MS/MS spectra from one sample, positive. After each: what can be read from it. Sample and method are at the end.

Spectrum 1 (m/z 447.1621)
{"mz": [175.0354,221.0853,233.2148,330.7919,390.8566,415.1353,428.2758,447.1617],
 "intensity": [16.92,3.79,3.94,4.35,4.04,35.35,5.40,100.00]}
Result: Precursor loses CH4O to 415.1353. Tentative composition C21H28NaO9+. Retention 3.7 min.

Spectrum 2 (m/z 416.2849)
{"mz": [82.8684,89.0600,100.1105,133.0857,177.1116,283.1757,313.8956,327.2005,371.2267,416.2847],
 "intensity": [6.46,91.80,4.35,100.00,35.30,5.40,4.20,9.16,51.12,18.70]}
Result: Precursor loses C2H7N to 371.2267. Assigned ions: 371.2267 C16H35O9+, 177.1116 C8H17O4+, 133.0857 C6H13O3+, 89.0600 C4H9O2+. Ion C18H42NO9+, likely [M+NH4]+ of C18H38O9; structure open. Likely class: Organooxygen compounds. Retention 3.7 min.
Structure candidates for C18H38O9 [M+NH4]+, most likely first: 0.41 3,6,9,12,15,18,21,24-octaoxahexacosan-1-ol, CCOCCOCCOCCOCCOCCOCCOCCOCCO; 0.59 other

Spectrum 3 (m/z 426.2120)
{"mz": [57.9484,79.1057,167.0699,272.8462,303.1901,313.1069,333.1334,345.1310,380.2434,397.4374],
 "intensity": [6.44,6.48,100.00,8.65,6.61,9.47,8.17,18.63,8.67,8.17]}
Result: Ion C21H32NO8+, likely [M+NH4]+ of C21H28O8; structure open. This scan alone may not settle the call. Retention 3.8 min.
Structure candidates for C21H28O8 [M+NH4]+, most likely first: 0.14 CCOC(c1cc(OC)c(O)c(OC)c1)C(CO)c1cc(OC)c(O)c(OC)c1; 0.86 other

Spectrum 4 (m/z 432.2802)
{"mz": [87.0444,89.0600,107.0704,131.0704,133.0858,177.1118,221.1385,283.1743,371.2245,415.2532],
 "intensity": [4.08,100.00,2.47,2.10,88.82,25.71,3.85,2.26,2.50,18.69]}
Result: Precursor loses NH3 to 415.2532. Assigned ions: 177.1118 C8H17O4+, 133.0858 C6H13O3+, 89.0600 C4H9O2+. [M+NH4]+ of C18H38O10, probably Nonaethylene glycol, OCCOCCOCCOCCOCCOCCOCCOCCOCCO. Likely class: Organooxygen compounds. Retention 3.9 min.
Structure candidates for C18H38O10 [M+NH4]+, most likely first: 0.88 Nonaethylene glycol, OCCOCCOCCOCCOCCOCCOCCOCCOCCO; 0.12 other

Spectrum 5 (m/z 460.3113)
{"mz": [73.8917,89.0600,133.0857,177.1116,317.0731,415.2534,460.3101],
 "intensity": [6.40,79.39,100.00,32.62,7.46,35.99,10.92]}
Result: Precursor loses C2H7N to 415.2534. Fragment formulas: 415.2534 C18H39O10+, 177.1116 C8H17O4+, 133.0857 C6H13O3+, 89.0600 C4H9O2+. Tentatively PEG-10EO, CCOCCOCCOCCOCCOCCOCCOCCOCCOCCO (C20H42O10, [M+NH4]+). Likely class: Organooxygen compounds. Retention 3.9 min.
Structure candidates for C20H42O10 [M+NH4]+, most likely first: 0.53 PEG-10EO, CCOCCOCCOCCOCCOCCOCCOCCOCCOCCO; 0.47 other

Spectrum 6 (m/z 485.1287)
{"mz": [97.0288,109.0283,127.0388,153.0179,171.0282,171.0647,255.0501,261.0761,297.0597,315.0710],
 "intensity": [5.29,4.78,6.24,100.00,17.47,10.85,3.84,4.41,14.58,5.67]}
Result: Assigned ions: 297.0597 C13H13O8+, 171.0647 C8H11O4+, 171.0282 C7H7O5+, 153.0179 C7H5O4+. Tentatively COc1cc(O)cc(OC)c1OC1OC(COC(=O)c2cc(O)c(O)c(O)c2)C(O)C(O)C1O or a related isomer (C21H24O13, [M+H]+). Likely class: Organooxygen compounds. Retention 4.0 min.

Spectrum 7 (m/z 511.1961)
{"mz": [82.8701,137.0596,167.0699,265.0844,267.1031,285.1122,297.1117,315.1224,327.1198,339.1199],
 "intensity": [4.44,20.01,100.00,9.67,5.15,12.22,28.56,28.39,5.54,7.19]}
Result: Peaks explained: 315.1224 C18H19O5+, 297.1117 C18H17O4+, 167.0699 C9H11O3+. Ion C28H31O9+, likely [M+H]+ of C28H30O9; structure open. Retention 4.2 min.

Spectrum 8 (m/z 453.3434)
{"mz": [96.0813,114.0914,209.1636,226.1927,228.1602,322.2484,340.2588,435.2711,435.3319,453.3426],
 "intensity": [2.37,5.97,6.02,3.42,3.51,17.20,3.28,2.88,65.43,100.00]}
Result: Precursor loses H2O to 435.3319. Fragment formulas: 435.3319 C24H43N4O3+, 322.2484 C18H32N3O2+, 114.0914 C6H12NO+. Tentatively O=C1CCCCCNC(=O)CCCCCNC(=O)CCCCCNC(=O)CCCCCN1 (C24H44N4O4, [M+H]+). Retention 4.3 min.
Structure candidates for C24H44N4O4 [M+H]+, most likely first: 0.63 O=C1CCCCCNC(=O)CCCCCNC(=O)CCCCCNC(=O)CCCCCN1; 0.37 other

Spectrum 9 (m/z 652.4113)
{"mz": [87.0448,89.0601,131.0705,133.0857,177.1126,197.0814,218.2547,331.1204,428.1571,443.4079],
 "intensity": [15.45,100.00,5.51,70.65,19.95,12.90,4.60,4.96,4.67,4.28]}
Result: Fragments: 177.1126 C8H17O4+, 133.0857 C6H13O3+, 89.0601 C4H9O2+. [M+NH4]+ of C28H58O15, probably HO-PEG14-OH, OCCOCCOCCOCCOCCOCCOCCOCCOCCOCCOCCOCCOCCOCCO. Retention 4.4 min.
Structure candidates for C28H58O15 [M+NH4]+, most likely first: 0.84 HO-PEG14-OH, OCCOCCOCCOCCOCCOCCOCCOCCOCCOCCOCCOCCOCCOCCO; 0.16 other

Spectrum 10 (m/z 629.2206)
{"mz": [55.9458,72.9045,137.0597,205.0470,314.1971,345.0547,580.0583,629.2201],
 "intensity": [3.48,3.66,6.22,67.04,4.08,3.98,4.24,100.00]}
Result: Fragment formulas: 205.0470 C9H10NaO4+, 137.0597 C8H9O2+. Tentative composition C30H38NaO13+. Retention 4.4 min.

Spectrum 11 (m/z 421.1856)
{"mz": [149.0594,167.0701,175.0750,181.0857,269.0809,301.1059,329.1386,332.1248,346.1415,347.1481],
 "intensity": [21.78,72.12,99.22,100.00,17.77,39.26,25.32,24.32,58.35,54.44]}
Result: Main product ions: 181.0857 C10H13O3+, 175.0750 C11H11O2+, 167.0701 C9H11O3+. Ion C22H29O8+, likely [M+H]+ of C22H28O8; structure open. Retention 4.4 min.

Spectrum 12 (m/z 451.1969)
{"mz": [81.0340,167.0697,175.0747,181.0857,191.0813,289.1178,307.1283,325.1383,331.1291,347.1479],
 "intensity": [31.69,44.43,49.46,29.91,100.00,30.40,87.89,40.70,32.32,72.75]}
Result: The ion is C23H31O9+. This scan alone may not settle the call. Retention 4.4 min.

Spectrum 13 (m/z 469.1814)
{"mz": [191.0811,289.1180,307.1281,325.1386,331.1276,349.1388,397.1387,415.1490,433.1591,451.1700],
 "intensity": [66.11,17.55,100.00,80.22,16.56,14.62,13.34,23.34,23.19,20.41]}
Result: Precursor loses H2O to 451.1700, 2 H2O to 433.1591, 3 H2O to 415.1490, C6H10O5 to 307.1281. Fragment formulas: 325.1386 C15H21N2O6+, 307.1281 C15H19N2O5+. Tentative composition C21H29N2O10+. Retention 4.4 min.

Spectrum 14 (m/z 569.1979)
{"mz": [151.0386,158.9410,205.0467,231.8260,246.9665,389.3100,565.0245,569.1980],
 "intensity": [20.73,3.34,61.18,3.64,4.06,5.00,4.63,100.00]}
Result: Tentative formulas, best first: C26H37N2O8S2+ (score 0.09, explains 72%). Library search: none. Retention 4.7 min.

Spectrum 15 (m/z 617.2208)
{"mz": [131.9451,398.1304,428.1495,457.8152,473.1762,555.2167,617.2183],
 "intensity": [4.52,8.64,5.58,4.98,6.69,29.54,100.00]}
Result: Tentative composition C29H38NaO13+. Another ion of the same compound would help confirm this. Retention 4.7 min.

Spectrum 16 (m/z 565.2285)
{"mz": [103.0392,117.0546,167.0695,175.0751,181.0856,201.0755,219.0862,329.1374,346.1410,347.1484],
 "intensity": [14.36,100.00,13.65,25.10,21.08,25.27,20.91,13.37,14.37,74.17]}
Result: Assigned ions: 347.1484 C19H23O6+, 219.0862 C9H15O6+, 201.0755 C9H13O5+, 181.0856 C10H13O3+, 175.0751 C11H11O2+, 117.0546 C5H9O3+. Tentative composition C28H37O12+. Retention 4.7 min.

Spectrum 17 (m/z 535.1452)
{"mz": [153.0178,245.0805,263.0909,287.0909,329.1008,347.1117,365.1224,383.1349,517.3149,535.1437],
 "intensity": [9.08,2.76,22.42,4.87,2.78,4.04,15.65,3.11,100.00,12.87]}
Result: Main product ions: 365.1224 C18H21O8+, 263.0909 C14H15O5+. Ion C25H27O13+, likely [M+H]+ of C25H26O13; structure open. Some main peaks are unassigned, so the spectrum may be mixed. Retention 4.8 min.

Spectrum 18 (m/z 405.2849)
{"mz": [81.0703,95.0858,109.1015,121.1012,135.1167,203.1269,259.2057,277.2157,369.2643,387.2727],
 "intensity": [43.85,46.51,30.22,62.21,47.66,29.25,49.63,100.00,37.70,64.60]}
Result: Precursor loses 2 H2O to 369.2643. Fragment formulas: 387.2727 C21H39O6+, 277.2157 C18H29O2+, 121.1012 C9H13+. A weak lead: MG 18:1;O3, C21H40O7, [M+H]+. Retention 4.9 min.

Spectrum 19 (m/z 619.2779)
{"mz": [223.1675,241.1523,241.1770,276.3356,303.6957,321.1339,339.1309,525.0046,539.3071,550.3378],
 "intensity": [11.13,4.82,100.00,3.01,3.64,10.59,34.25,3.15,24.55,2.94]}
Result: Tentative composition C33H39N4O8+. This scan alone may not settle the call. Retention 5.0 min.

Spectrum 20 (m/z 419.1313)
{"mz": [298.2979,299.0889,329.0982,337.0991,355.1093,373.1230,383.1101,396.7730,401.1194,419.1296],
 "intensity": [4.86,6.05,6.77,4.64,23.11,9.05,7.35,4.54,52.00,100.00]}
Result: Precursor loses 2 H2O to 383.1101. Main product ions: 401.1194 C19H22NaO8+, 329.0982 C16H18NaO6+, 299.0889 C15H16NaO5+. Tentative composition C19H24NaO9+. Retention 5.2 min.

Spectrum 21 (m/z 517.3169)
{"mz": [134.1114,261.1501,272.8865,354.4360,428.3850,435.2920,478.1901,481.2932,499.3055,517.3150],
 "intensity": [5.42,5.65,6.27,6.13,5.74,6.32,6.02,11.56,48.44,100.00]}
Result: Precursor loses H2O to 499.3055. Assigned ions: 499.3055 C30H43O6+, 481.2932 C30H41O5+, 435.2920 C29H39O3+, 261.1501 C16H21O3+. Tentative composition C30H45O7+. Retention 5.2 min.

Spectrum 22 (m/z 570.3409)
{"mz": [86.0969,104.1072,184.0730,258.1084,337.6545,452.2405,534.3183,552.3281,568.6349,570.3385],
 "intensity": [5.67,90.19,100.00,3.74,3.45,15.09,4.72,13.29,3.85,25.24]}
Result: A weak lead: LPC 18:1;O3, C26H52NO10P, [M+H]+. Retention 5.4 min.

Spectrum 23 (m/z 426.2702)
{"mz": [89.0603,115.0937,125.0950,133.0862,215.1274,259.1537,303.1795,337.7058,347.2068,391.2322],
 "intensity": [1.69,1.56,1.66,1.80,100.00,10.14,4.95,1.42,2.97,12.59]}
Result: Precursor loses H2O + NH3 to 391.2322. Peaks explained: 391.2322 C19H35O8+, 215.1274 C11H19O4+. Ion C19H40NO9+, likely [M+NH4]+ of C19H36O9; structure open. Retention 5.6 min.
Structure candidates for C19H36O9 [M+NH4]+, most likely first: 0.16 O=C(O)CCCCCCCC(=O)OCCOCCOCCOCCOCCO (in silico); 0.84 other

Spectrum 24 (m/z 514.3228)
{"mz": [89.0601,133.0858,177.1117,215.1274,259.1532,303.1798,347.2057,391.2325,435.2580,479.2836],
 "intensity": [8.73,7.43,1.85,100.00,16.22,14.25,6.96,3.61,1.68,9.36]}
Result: Fragment formulas: 479.2836 C23H43O10+, 259.1532 C13H23O5+, 215.1274 C11H19O4+. Ion C23H48NO11+, likely [M+NH4]+ of C23H44O11; structure open. Retention 5.7 min.
Structure candidates for C23H44O11 [M+NH4]+, most likely first: 0.15 O=C(O)CCCCCCCC(=O)OCCOCCOCCOCCOCCOCCOCCO (in silico); 0.07 O=C(CCCCCCCC(=O)OCCOCCOCCOCCO)OCCOCCOCCO (in silico); 0.78 other

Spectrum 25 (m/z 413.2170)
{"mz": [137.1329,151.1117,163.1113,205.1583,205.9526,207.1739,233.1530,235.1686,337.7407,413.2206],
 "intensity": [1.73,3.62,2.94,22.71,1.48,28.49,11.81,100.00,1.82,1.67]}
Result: Precursor loses C6H12O6 to 233.1530. Ion C21H33O8+, likely [M+H]+ of C21H32O8; structure open. Another ion of the same compound would help confirm this. Retention 5.7 min.

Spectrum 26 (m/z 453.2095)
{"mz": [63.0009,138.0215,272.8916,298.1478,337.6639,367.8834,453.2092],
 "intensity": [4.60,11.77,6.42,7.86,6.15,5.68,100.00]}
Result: The ion is C21H34NaO9+. This scan alone may not settle the call. Retention 5.8 min.

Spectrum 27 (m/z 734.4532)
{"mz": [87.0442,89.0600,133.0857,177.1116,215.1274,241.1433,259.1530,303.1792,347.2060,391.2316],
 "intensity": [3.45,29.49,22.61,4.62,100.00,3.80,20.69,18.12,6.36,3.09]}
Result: Ion C33H68NO16+, likely [M+NH4]+ of C33H64O16; structure open. Retention 5.8 min.

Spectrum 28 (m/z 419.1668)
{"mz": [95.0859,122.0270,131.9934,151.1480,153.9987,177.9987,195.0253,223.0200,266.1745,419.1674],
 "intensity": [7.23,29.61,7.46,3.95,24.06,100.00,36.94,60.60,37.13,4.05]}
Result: Fragment formulas: 266.1745 C15H24NO3+, 223.0200 C6H11N2O3S2+, 177.9987 C5H8NO2S2+. Tentative composition C18H31N2O5S2+. Retention 6.3 min.
Structure candidates for C18H30N2O5S2 [M+H]+, most likely first: 0.32 CCCC1CCCCCCC(O)C(=O)NC2CSSCC(NC2=O)C(=O)O1; 0.09 CCCC1CCCCCC(O)CC(=O)NC2CSSCC(NC2=O)C(=O)O1; 0.59 other

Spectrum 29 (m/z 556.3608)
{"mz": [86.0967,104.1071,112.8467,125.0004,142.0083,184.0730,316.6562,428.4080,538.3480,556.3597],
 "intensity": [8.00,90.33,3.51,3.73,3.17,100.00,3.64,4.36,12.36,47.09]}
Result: Fragment formulas: 184.0730 C5H15NO4P+, 104.1071 C5H14NO+, 86.0967 C5H12N+. A weak lead: LPC 18:0;O2, C26H54NO9P, [M+H]+. Retention 6.6 min.

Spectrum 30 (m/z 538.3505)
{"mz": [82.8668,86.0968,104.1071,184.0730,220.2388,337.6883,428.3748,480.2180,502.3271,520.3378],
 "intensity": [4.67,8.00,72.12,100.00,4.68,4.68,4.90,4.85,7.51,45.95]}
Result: Fragment formulas: 184.0730 C5H15NO4P+, 104.1071 C5H14NO+. Likely the lipid LPC 18:1;O (C26H52NO8P, [M+H]+). Retention 7.2 min.

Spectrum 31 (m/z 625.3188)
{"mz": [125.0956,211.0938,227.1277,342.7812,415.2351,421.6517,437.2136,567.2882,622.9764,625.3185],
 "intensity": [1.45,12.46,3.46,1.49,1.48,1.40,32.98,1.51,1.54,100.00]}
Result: Peaks explained: 437.2136 C21H34NaO8+, 415.2351 C21H35O8+, 227.1277 C12H19O4+, 211.0938 C9H16NaO4+, 125.0956 C8H13O+. Tentative composition C30H50NaO12+. Retention 7.5 min.

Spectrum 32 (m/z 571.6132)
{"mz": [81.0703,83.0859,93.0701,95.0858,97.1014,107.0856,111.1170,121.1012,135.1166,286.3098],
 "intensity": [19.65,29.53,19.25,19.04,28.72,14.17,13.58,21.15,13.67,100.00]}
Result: The ion at 286.3098 would be the monomer if this is a proton-bound dimer. By mass alone: 121.1012 C9H13+, 97.1014 C7H13+, 83.0859 C6H11+. No confident formula. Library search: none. Retention 7.5 min.

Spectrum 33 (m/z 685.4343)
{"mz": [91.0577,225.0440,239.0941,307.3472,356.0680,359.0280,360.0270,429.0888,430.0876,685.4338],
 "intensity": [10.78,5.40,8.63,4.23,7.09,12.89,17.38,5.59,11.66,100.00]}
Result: The ion is C42H63NaO4P+. Another ion of the same compound would help confirm this. Retention 7.8 min.

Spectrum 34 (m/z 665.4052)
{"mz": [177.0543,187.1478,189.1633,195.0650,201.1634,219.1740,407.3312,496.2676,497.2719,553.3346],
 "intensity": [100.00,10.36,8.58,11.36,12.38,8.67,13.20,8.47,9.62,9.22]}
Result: Peaks explained: 553.3346 C37H45O4+, 407.3312 C29H43O+, 201.1634 C15H21+, 195.0650 C10H11O4+, 187.1478 C14H19+, 177.0543 C10H9O3+. Ion C40H57O8+, likely [M+H]+ of C40H56O8; structure open. Likely class: Prenol lipids. Retention 7.9 min.
Structure candidates for C40H56O8 [M+H]+, most likely first: 0.14 3-O-trans-Feruloyleuscaphic acid, COc1cc(C=CC(=O)OC2C(O)CC3(C)C(CCC4(C)C3CC=C3C5C(C(=O)O)(CCC(C)C5(C)O)CCC34C)C2(C)C)ccc1O; 0.03 COc1cc(C=CC(=O)OCC2(C)C(O)C(O)CC3(C)C2CCC2(C)C3CC=C3C4CC(C)(C)CCC4(C(=O)O)CCC32C)ccc1O (in silico); 0.83 other

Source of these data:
Species: Myrtus communis
Instrument: Orbitrap Fusion
Material: stem
Setting: botanical garden, adult live plants
Data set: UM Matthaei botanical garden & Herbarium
